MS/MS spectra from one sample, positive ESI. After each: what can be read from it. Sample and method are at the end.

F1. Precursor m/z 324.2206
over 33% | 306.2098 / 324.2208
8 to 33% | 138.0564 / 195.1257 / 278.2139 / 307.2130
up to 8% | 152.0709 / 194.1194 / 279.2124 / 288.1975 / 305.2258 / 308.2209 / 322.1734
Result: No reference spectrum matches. Ranked ion formulas (unconfirmed): C15H34NO4S+ (67% of fragment height). Mass differences fit H2O to 306.2098, CH2O2 to 278.2139. tR 256 s.

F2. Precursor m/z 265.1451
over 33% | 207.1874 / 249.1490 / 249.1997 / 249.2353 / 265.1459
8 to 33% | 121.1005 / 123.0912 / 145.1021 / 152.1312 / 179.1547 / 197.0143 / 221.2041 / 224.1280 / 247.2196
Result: The ion is C15H21O4+. This scan alone may not settle the call. Some main peaks are unassigned, so the spectrum may be mixed. tR 256 s.

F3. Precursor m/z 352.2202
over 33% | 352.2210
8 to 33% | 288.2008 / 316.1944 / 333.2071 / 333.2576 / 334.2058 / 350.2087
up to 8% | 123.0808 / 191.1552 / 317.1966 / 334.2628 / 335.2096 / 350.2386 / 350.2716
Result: Best ion formula, uncertain: C16H31N3NaO4+. This spectrum alone may not be enough to confirm it. tR 261 s.

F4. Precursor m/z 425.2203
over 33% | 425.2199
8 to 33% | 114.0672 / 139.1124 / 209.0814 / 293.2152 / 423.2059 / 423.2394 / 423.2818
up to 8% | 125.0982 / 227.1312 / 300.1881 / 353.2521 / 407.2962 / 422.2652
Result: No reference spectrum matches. Formula: undetermined. tR 262 s.

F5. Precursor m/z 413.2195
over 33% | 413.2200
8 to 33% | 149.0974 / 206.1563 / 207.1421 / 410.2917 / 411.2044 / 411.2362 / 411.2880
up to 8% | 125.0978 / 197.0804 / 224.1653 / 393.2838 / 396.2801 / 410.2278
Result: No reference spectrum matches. Formula: undetermined. tR 262 s.

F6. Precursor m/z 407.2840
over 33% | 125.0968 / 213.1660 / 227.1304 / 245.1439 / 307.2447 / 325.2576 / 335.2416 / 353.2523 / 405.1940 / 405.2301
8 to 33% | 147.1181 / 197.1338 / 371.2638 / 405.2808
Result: Best ion formula, uncertain: C24H39O5+. tR 263 s.

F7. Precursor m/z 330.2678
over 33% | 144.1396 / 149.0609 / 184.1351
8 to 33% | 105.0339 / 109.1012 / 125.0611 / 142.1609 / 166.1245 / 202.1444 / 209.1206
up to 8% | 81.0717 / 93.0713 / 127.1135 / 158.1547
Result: Best ion formula, uncertain: C18H36NO4+. (p = 0.50). tR 264 s.
Fragment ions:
202.1444: C10H20NO3+
158.1547: C9H20NO+
149.0609: C9H9O2+
144.1396: C8H18NO+
125.0611: C7H9O2+
109.1012: C8H13+
105.0339: C7H5O+
93.0713: C7H9+

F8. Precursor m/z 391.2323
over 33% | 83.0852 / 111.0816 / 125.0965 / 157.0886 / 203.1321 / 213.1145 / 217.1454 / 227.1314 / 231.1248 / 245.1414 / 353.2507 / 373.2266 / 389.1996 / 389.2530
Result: Best ion formula, uncertain: C19H35O8+. This scan alone may not settle the call. tR 265 s.

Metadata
Organism or sample type: Homo sapiens
MS platform: impact
Method: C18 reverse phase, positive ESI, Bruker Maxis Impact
Material: feces
Clinical group: type 1 diabetes
Extract: methanol-water (1:1)
Data set: SEED Grants - - Fecal
Accession: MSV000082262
